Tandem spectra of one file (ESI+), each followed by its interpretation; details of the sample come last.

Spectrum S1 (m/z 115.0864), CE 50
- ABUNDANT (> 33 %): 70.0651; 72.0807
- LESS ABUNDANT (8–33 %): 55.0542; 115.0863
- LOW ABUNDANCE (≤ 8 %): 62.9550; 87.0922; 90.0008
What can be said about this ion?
C5H11N2O+; most likely C5H10N2O as [M+H]+. No structure assigned. Confidence 0.89. The spectrum may be mixed. It comes off at 13.7 min.
Peak assignments: 55.0542: C4H7+; 70.0651: C4H8N+; 72.0807: C4H10N+; 87.0922: C4H11N2+; 115.0863: C5H11N2O+ (precursor)

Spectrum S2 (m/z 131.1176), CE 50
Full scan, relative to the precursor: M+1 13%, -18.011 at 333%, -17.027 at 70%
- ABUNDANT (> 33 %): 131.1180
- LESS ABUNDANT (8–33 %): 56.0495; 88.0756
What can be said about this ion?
C6H15N2O+; most likely C6H14N2O as [M+H]+. No structure assigned. This scan alone may not settle the call. Confidence 0.85. It comes off at 13.7 min.
Ranked candidates for C6H14N2O [M+H]+: 2-[2-(aziridin-1-yl)ethylamino]ethanol, OCCNCCN1CC1: 14%; 1-Piperazineethanol, OCCN1CCNCC1: 6%; something else: 80%
Peak assignments: 56.0495: C3H6N+; 88.0756: C4H10NO+; 131.1180: C6H15N2O+ (precursor)

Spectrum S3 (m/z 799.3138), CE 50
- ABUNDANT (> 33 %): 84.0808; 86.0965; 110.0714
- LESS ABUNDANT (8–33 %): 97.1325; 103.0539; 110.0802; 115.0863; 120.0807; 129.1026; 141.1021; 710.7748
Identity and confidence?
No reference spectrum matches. No confident formula. Small ions: 141.1021 C7H13N2O+, 129.1026 C6H13N2O+, 120.0807 C8H10N+, 115.0863 C5H11N2O+, 110.0714 C5H8N3+, 103.0539 C8H7+, 86.0965 C5H12N+, 84.0808 C5H10N+. The spectrum may be mixed. It comes off at 13.7 min.

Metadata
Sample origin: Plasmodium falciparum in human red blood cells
Acquired on: Thermo Orbitrap Exploris 240
Material: red blood cells
Dose: 41 µM
Health: infected
Strain: PfD7-GFP
Time: 12 h
Sample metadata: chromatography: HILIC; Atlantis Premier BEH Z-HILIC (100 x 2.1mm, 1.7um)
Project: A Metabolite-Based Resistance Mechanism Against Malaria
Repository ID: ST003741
